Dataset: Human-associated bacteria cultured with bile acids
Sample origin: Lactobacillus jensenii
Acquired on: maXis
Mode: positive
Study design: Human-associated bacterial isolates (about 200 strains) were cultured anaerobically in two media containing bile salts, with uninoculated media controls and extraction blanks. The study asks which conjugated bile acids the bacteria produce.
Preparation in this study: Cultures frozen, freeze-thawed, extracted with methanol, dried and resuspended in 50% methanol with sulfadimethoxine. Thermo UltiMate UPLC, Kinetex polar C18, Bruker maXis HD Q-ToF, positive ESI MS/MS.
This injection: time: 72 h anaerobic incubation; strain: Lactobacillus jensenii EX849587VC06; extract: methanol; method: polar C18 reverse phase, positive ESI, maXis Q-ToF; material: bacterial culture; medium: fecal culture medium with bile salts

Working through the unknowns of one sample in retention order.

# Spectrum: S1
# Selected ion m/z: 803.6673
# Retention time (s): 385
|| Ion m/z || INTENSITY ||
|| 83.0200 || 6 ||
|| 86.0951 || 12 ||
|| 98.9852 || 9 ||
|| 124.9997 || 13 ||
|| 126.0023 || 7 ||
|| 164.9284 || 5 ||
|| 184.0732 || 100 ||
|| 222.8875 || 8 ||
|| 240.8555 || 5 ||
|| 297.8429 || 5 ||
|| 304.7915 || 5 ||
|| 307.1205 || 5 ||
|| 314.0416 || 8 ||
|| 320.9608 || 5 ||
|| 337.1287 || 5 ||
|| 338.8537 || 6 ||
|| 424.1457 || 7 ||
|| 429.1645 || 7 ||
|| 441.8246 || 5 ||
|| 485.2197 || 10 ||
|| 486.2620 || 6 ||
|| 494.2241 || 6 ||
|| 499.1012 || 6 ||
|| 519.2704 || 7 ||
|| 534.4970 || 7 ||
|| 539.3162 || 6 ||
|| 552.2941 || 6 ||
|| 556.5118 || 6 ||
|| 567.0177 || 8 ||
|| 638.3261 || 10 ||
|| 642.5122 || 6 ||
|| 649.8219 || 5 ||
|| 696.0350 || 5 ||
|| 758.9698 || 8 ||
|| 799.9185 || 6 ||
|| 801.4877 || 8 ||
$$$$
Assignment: Ion formula probably C45H92N2O7P+.
Fragment ions: m/z 184.0732 C5H15NO4P+ | m/z 124.9997 C2H6O4P+

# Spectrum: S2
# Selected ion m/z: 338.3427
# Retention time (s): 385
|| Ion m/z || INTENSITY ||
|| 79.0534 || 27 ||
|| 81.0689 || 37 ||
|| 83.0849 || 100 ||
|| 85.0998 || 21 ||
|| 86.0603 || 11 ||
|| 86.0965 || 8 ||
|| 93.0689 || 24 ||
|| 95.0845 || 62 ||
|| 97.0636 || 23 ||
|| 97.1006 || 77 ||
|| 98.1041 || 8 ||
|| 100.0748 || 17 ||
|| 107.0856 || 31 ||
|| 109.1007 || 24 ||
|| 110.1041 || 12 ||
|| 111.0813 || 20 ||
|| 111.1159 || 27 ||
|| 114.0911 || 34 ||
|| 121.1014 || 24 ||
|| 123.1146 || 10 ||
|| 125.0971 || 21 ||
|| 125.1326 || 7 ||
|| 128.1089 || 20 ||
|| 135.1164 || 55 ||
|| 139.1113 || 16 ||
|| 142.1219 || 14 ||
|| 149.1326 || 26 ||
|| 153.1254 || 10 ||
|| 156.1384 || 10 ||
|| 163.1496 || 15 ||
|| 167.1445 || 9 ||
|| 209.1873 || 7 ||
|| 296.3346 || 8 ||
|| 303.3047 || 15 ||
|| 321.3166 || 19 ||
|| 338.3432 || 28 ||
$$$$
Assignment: Likely formula C22H43NO ([M+H]+, ion C22H44NO+).
Fragment ions: m/z 338.3432 C22H44NO+ precursor | m/z 321.3166 C22H41O+ | m/z 303.3047 C22H39+ | m/z 156.1384 C9H18NO+ | m/z 149.1326 C11H17+ | m/z 142.1219 C8H16NO+ | m/z 139.1113 C9H15O+ | m/z 135.1164 C10H15+ | m/z 125.1326 C9H17+ | m/z 121.1014 C9H13+ | m/z 114.0911 C6H12NO+ | m/z 111.1159 C8H15+ | m/z 109.1007 C8H13+ | m/z 107.0856 C8H11+ | m/z 100.0748 C5H10NO+ | m/z 97.1006 C7H13+ | m/z 95.0845 C7H11+ | m/z 93.0689 C7H9+ | m/z 86.0965 C5H12N+ | m/z 86.0603 C4H8NO+ | m/z 83.0849 C6H11+ | m/z 81.0689 C6H9+ | m/z 79.0534 C6H7+

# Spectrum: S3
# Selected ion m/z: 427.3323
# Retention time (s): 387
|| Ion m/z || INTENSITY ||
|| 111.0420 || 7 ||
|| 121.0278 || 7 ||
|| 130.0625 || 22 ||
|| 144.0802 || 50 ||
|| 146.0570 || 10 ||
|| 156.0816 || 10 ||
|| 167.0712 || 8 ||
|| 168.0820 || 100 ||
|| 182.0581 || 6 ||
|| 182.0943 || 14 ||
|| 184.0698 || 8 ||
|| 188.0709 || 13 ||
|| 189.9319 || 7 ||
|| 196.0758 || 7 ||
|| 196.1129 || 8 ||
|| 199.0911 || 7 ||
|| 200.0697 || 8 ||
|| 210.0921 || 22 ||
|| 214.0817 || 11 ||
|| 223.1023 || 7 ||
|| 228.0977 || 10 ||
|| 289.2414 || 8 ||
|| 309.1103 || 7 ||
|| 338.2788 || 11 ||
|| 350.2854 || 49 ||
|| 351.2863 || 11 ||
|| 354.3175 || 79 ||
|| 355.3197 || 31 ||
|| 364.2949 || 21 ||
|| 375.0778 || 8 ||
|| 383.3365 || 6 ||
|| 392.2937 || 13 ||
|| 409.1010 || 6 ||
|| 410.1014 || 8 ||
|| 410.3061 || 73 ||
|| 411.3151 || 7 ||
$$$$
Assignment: Ion formula probably C27H43N2O2+. A better scan would help confirm this.

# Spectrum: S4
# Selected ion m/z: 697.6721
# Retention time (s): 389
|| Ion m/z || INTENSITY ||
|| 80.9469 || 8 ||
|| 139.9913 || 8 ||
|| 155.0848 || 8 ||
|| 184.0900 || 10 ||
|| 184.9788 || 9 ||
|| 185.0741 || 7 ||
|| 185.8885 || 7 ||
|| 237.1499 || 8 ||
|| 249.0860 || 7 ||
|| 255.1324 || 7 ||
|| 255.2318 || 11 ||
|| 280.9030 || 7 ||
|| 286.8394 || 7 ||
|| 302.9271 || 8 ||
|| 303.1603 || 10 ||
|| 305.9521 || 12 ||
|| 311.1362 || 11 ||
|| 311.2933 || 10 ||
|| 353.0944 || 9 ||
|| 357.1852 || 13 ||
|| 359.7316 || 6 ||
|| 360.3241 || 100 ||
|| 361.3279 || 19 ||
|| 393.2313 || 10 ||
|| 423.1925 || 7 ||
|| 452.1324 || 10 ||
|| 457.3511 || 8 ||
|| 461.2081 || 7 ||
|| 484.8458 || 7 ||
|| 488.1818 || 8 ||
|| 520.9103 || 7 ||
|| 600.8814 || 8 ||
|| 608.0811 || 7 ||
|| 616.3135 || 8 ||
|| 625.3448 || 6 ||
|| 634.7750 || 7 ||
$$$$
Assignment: Ranked ion formulas (unconfirmed): C44H89O5+ (score 0.69, explains 42%). The first would be C44H88O5 as [M+H]+. Under C44H89O5+: main product ions: 311.2933 C20H39O2+, 255.2318 C16H31O2+. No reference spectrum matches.

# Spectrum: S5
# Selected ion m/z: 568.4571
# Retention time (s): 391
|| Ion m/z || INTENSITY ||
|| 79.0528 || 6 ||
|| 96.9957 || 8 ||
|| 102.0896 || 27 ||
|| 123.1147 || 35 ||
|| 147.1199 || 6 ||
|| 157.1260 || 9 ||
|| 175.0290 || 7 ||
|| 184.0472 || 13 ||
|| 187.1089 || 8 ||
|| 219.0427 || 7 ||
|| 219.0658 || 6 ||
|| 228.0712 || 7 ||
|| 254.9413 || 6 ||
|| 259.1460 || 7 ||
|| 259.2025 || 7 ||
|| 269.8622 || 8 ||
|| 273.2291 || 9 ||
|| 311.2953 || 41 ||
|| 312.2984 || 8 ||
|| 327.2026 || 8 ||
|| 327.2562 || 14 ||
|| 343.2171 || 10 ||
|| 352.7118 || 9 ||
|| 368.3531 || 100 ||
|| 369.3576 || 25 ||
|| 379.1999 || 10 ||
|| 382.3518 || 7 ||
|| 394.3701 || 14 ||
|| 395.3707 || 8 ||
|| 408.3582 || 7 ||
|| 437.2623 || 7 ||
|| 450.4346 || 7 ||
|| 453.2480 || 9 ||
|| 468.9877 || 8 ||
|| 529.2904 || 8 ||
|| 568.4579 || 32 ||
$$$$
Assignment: Ion formula probably C33H62NO6+.
Fragment ions: m/z 568.4579 C33H62NO6+ precursor | m/z 368.3531 C23H46NO2+ | m/z 311.2953 C20H39O2+ | m/z 219.0658 C12H11O4+

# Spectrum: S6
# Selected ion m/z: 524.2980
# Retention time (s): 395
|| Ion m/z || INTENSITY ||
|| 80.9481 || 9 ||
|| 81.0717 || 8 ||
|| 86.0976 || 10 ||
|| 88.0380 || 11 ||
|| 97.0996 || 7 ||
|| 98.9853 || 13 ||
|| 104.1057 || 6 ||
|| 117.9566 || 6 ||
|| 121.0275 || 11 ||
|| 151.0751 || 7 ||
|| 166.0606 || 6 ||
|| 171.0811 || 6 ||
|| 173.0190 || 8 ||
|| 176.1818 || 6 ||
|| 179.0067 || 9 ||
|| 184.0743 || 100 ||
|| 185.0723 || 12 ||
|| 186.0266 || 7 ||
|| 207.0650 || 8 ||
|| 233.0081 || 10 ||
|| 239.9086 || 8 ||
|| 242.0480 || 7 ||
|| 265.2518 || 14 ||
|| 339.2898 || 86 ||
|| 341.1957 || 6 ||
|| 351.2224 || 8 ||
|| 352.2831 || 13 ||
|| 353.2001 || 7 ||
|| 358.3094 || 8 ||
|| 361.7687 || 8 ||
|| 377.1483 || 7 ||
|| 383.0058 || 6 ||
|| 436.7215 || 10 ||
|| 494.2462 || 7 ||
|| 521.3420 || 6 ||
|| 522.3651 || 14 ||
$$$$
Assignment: Ion formula probably C24H47NO9P+.

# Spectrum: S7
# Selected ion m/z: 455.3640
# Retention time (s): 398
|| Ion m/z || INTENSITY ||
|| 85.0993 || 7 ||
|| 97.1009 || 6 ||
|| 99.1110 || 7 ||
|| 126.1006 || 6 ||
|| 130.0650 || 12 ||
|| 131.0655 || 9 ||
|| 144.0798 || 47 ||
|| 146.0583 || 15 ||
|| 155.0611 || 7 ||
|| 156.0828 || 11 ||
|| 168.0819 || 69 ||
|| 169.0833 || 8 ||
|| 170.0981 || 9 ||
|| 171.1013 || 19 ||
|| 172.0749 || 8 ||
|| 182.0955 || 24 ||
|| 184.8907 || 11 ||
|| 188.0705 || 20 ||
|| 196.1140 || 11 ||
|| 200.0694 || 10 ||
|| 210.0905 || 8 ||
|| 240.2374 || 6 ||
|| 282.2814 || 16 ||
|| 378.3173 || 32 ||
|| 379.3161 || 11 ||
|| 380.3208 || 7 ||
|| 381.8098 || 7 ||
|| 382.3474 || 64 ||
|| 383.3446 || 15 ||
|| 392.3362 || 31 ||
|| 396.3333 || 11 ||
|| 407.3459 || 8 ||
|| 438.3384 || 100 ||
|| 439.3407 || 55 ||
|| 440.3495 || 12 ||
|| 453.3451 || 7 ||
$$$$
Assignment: Ion formula probably C29H47N2O2+. A better scan would help confirm this.
Fragment ions: m/z 438.3384 C29H44NO2+ | m/z 382.3474 C27H44N+ | m/z 378.3173 C27H40N+ | m/z 210.0905 C14H12NO+ | m/z 200.0694 C12H10NO2+ | m/z 188.0705 C11H10NO2+ | m/z 182.0955 C13H12N+ | m/z 172.0749 C11H10NO+ | m/z 155.0611 C10H7N2+ | m/z 144.0798 C10H10N+ | m/z 130.0650 C9H8N+ | m/z 97.1009 C7H13+

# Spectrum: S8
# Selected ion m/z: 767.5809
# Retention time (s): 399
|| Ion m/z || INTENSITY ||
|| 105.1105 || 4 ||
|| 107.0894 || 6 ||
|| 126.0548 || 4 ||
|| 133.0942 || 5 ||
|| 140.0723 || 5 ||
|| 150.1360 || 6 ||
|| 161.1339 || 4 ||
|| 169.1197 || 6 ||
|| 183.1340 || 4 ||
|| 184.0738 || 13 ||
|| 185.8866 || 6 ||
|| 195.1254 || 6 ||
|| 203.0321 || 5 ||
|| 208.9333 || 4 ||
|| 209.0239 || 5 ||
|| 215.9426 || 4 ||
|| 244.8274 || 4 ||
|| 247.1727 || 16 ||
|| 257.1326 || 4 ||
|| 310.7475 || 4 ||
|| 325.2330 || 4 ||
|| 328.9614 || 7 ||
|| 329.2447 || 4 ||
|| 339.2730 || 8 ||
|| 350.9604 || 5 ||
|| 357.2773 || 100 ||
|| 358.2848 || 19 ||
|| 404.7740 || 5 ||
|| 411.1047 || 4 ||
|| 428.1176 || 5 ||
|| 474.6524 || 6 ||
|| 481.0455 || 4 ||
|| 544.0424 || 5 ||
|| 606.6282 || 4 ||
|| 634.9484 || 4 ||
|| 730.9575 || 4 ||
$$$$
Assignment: Likely formula C48H78O7 ([M+H]+, ion C48H79O7+).
Fragment ions: m/z 358.2848 C24H38O2+• | m/z 357.2773 C24H37O2+ | m/z 257.1326 C20H17+ | m/z 184.0738 C9H12O4+•
Possible structures for C48H78O7 [M+H]+ (probability): CC(CCC(=O)OC1CCC2(C)C(C1)CC(O)C1C2CCC2(C)C(C(C)CCC(=O)O)CCC12)C1CCC2C3C(O)CC4CC(O)CCC4(C)C3CCC12C: 0.15 | not listed: 0.85

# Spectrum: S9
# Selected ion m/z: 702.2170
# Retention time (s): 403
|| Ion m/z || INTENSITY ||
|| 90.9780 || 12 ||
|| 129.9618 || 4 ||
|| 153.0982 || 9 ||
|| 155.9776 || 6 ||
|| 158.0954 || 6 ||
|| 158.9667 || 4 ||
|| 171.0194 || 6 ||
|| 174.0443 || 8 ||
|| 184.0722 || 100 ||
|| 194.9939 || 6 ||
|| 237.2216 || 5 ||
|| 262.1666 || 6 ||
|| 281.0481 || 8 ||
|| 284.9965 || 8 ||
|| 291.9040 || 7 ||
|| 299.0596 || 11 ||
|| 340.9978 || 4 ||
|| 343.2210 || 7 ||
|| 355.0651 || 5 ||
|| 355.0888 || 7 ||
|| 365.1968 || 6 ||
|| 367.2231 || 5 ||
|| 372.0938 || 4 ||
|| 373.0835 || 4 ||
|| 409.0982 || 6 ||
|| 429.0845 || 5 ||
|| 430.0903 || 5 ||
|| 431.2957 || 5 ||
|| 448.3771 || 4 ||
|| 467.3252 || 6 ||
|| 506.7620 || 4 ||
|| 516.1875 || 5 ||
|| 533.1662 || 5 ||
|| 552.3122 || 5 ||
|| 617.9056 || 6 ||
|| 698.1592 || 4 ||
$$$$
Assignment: Likely siloxane background ion. A better scan would help confirm this.

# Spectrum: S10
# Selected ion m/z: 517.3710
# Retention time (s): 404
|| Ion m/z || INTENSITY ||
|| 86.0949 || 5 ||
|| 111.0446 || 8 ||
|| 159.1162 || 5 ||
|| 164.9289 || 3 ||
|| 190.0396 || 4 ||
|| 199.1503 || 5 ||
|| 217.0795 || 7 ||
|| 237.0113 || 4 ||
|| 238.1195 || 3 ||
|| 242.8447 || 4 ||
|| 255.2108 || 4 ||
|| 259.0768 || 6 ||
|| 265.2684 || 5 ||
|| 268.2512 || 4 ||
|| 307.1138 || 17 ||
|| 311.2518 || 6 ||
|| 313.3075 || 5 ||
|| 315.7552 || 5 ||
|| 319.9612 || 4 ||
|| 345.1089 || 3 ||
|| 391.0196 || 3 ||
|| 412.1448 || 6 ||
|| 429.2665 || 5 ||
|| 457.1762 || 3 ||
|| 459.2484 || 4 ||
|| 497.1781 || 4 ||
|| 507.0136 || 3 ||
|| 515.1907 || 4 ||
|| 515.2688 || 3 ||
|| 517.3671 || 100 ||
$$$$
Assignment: Small ions: 159.1162 C12H15+, 111.0446 C6H7O2+. No confident formula. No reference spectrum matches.

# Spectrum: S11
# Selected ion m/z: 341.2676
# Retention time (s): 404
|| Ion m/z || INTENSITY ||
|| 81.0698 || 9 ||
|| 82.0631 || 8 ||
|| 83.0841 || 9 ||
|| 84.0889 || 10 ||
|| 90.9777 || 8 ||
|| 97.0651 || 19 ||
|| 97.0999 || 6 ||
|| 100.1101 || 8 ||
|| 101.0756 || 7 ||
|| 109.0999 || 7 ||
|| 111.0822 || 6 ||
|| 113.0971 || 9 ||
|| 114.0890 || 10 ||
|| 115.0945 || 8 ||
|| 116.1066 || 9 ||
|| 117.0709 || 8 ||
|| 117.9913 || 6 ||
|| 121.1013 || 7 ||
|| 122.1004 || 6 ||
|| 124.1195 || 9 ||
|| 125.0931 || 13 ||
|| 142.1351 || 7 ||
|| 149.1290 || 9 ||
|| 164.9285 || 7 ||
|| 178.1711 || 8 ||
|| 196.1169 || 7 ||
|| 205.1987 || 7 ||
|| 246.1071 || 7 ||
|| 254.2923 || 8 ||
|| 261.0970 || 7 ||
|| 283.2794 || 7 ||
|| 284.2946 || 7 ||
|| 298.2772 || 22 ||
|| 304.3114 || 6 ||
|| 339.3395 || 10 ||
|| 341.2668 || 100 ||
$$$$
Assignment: Ion formula probably C20H37O4+. A better scan would help confirm this.

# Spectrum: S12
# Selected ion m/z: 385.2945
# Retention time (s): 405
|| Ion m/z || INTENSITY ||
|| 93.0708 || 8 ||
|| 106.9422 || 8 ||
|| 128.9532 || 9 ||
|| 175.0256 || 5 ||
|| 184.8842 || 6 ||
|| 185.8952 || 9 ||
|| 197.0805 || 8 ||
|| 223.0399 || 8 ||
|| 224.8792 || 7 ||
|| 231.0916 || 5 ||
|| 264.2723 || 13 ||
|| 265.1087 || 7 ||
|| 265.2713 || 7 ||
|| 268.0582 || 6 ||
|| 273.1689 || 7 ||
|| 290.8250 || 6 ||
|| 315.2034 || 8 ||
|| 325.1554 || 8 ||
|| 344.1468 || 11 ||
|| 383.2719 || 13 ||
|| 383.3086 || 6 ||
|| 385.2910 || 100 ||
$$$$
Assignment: Likely siloxane background ion. A better scan would help confirm this.

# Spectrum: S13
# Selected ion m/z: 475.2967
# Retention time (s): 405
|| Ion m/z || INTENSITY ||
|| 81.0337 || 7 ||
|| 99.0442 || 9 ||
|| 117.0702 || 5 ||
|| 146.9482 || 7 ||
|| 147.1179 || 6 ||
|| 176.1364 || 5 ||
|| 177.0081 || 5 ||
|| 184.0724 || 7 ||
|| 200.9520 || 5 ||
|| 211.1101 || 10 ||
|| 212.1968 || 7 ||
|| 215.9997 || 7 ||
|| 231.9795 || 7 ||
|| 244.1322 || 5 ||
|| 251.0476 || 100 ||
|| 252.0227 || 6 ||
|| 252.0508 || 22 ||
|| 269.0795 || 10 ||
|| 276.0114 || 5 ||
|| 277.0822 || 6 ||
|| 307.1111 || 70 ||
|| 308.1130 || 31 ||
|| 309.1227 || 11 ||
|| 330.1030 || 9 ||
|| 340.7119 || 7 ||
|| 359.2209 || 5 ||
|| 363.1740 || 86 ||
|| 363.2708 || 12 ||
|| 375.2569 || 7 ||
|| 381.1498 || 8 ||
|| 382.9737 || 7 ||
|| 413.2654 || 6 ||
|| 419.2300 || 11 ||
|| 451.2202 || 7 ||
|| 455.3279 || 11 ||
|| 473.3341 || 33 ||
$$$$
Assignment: Ion formula probably C28H44O4P+.

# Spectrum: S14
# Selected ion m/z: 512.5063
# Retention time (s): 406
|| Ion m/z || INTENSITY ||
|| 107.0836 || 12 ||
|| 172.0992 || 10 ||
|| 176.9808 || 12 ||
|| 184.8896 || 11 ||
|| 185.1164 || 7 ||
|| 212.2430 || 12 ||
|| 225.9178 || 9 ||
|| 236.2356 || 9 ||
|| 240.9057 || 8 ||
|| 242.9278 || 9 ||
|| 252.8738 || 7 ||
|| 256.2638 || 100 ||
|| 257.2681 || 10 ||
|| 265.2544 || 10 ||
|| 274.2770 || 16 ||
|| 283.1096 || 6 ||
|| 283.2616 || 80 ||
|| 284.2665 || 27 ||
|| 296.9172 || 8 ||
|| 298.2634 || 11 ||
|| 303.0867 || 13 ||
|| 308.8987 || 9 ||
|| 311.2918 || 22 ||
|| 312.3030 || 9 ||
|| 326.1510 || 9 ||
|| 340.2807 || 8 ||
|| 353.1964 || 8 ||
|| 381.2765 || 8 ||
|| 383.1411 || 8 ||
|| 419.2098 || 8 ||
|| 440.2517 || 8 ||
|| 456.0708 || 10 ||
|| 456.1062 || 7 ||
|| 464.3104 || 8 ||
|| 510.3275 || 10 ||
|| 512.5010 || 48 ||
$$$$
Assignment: Composition C32H66NO3+; not identified further. A better scan would help confirm this.
Fragment ions: m/z 512.5010 C32H66NO3+ precursor | m/z 283.2616 C18H35O2+ | m/z 256.2638 C16H34NO+ | m/z 236.2356 C16H30N+ | m/z 185.1164 C10H17O3+

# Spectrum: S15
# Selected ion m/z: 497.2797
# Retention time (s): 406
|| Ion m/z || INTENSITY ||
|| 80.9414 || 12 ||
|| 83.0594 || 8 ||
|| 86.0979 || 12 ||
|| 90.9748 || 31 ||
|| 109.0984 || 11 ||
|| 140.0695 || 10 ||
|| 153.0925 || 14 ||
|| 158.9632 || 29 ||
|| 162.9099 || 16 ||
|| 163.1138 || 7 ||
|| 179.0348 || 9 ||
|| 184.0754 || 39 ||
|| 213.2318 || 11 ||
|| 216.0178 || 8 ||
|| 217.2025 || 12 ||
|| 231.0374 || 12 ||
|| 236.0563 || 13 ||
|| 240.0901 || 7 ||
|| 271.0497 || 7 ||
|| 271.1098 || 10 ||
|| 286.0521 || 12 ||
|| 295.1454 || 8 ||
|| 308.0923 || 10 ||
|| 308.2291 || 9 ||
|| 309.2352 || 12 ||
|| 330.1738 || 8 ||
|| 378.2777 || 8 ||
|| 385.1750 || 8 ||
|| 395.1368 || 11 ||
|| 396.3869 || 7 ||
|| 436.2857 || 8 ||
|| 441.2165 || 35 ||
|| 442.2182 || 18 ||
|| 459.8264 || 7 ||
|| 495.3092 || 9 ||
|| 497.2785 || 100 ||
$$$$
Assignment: Losses from the precursor: C4H8 to 441.2165. Small ions: 83.0594 C4H7N2+. No confident formula. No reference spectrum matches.

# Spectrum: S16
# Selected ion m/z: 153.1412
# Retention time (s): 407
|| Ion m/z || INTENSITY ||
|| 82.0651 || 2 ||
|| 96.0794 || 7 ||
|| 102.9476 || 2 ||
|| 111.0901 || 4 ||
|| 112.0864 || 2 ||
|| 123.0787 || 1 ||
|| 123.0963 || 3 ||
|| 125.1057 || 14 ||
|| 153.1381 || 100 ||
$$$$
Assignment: No confident formula. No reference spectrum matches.
